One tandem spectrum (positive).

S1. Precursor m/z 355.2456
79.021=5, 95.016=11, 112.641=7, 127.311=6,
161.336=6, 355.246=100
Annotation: Tentative composition C18H36NaO5+. This ion alone may not settle the call. tR 621 s.

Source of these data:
Source given for the study: Rattus norvegicus
MS platform: Q Exactive
Method: wash method
Dataset: ONR Primary - Stool and Plasma
Keywords: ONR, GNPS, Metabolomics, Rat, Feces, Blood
